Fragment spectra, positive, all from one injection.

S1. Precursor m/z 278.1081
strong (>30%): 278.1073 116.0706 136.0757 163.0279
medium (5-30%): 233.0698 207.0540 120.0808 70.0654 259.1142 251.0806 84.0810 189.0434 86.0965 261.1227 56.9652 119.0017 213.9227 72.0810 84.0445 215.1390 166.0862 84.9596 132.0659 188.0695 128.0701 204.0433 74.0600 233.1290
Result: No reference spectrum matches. Formula: undetermined. Fragments with one fitting formula: 74.0600 C3H8NO+, 72.0810 C4H10N+, 70.0654 C4H8N+. Elutes at 0.7 min.

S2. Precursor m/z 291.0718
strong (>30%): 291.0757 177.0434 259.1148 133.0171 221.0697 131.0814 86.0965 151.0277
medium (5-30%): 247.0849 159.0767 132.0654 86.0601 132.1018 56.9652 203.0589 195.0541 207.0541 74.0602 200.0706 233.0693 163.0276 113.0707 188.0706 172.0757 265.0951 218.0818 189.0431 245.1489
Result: Probably not a sample metabolite as such: calcium adduct ion, CaC8H20O7Na+. Estimated probability 0.53. Elutes at 0.8 min.

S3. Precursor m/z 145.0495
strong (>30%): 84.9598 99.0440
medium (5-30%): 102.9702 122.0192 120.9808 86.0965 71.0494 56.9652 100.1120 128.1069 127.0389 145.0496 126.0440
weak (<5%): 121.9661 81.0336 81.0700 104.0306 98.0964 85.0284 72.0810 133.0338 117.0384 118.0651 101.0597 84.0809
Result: Ion formula probably C6H9O4+. Much of the strong signal is not assigned to this ion. Elutes at 0.7 min.

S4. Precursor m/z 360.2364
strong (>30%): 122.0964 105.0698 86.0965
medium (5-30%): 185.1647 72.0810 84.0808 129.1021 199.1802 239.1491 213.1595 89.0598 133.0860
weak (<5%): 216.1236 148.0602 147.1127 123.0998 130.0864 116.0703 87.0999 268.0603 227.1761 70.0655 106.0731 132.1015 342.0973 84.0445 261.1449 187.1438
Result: Ion formula probably C18H34NO6+. Estimated probability 0.78. Elutes at 0.8 min.
Peak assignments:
89.0598 C4H9O2+
105.0698 C8H9+
216.1236 C10H18NO4+
239.1491 C10H23O6+

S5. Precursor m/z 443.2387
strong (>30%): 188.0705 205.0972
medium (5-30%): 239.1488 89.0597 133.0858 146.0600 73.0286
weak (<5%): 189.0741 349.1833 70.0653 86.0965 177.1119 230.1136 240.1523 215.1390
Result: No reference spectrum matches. Formula: undetermined. Fragments with one fitting formula: 89.0597 C4H9O2+, 73.0286 C3H5O2+. Elutes at 0.8 min.

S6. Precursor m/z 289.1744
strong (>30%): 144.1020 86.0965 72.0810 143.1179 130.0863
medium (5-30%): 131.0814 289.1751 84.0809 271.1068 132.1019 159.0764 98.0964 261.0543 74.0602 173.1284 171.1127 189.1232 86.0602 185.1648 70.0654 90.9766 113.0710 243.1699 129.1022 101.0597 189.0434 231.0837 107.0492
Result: Likely formula C13H24N2O5 ([M+H]+, ion C13H25N2O5+). Estimated probability 0.72. Elutes at 0.7 min.
Peak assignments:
70.0654 C4H8N+
72.0810 C4H10N+
74.0602 C3H8NO+
84.0809 C5H10N+
86.0602 C4H8NO+
86.0965 C5H12N+
98.0964 C6H12N+
101.0597 C5H9O2+
107.0492 C7H7O+
113.0710 C5H9N2O+
129.1022 C6H13N2O+
130.0863 C6H12NO2+
131.0814 C5H11N2O2+
132.1019 C6H14NO2+
143.1179 C7H15N2O+
144.1020 C7H14NO2+
159.0764 C6H11N2O3+
171.1127 C8H15N2O2+
173.1284 C8H17N2O2+
185.1648 C10H21N2O+
189.1232 C8H17N2O3+
243.1699 C12H23N2O3+
289.1751 C13H25N2O5+ (precursor)

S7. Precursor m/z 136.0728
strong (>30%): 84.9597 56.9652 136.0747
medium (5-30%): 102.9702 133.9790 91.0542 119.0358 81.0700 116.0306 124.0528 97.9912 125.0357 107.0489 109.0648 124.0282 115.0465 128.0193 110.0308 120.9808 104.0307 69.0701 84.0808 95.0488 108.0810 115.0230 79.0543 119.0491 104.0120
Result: Ion formula probably C6H11NNaO+. This ion alone may not settle the call. Much of the strong signal is not assigned to this ion. Elutes at 0.8 min.

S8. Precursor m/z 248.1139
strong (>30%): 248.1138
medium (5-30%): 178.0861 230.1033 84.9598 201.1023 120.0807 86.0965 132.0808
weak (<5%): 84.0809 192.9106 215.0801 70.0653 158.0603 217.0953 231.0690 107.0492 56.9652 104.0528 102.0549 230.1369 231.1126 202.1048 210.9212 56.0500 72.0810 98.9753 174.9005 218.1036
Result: Ion formula probably C10H18NO6+. This scan alone may not settle the call. Elutes at 0.9 min.

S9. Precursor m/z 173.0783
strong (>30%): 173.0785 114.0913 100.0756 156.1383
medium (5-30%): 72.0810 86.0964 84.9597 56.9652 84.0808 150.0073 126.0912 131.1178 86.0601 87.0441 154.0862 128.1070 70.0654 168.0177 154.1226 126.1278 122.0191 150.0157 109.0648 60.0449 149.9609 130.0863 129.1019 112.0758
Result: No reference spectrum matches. Formula: undetermined. Fragments with one fitting formula: 70.0654 C4H8N+. Elutes at 0.8 min.

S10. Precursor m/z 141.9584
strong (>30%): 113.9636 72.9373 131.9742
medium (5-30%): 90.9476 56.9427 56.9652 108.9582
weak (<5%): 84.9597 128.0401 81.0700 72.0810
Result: Reads as inorganic or metal-containing ion. Estimated probability 0.80. Elutes at 0.8 min.

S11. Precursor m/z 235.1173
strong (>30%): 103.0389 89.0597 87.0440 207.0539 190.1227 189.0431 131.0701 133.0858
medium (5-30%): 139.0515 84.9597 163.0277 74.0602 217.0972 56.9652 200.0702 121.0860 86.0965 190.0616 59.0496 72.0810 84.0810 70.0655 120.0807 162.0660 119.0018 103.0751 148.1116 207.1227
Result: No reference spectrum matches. Formula: undetermined. Losses from the precursor: C6H10O4 to 89.0597. Fragments with one fitting formula: 120.0807 C8H10N+, 103.0389 C4H7O3+, 89.0597 C4H9O2+, 87.0440 C4H7O2+, 86.0965 C5H12N+, 84.0810 C5H10N+, 74.0602 C3H8NO+, 72.0810 C4H10N+, 70.0655 C4H8N+, 59.0496 C3H7O+. Elutes at 0.8 min.

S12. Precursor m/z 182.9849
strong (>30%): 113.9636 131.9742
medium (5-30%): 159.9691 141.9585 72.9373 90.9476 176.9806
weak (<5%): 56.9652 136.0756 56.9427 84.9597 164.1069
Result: Reads as inorganic or metal-containing ion. Estimated probability 0.80. Elutes at 0.9 min.

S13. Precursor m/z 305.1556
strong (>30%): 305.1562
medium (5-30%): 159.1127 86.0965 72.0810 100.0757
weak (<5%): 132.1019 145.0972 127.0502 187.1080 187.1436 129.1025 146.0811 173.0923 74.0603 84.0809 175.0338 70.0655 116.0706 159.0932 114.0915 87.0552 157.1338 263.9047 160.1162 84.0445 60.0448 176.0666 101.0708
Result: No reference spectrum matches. Formula: undetermined. Fragments with one fitting formula: 101.0708 C4H9N2O+, 100.0757 C5H10NO+, 87.0552 C3H7N2O+, 86.0965 C5H12N+, 84.0809 C5H10N+, 84.0445 C4H6NO+, 74.0603 C3H8NO+, 72.0810 C4H10N+, 70.0655 C4H8N+, 60.0448 C2H6NO+. Elutes at 0.7 min.

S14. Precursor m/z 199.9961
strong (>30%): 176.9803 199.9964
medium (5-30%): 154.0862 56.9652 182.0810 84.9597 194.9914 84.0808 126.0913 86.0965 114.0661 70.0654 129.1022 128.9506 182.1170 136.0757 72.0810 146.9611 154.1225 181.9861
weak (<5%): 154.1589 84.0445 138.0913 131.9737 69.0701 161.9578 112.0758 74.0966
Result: Probably not a sample metabolite as such: iron adduct ion, FeC2H9N4O2Na+. Estimated probability 0.93. Elutes at 0.8 min.

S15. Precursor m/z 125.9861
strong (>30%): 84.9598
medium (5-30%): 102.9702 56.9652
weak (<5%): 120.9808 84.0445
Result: Probably not a sample metabolite as such: calcium adduct ion, CaC3H4NO2+. Estimated probability 0.65. Elutes at 0.7 min.

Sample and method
Organism: Homo sapiens
MS platform: Q Exactive
Study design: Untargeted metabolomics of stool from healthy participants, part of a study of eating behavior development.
Sample: extract: ethanol-water (9:1); method: C18 RP-UHPLC, Q Exactive, positive mode; material: stool; clinical group: healthy
Project: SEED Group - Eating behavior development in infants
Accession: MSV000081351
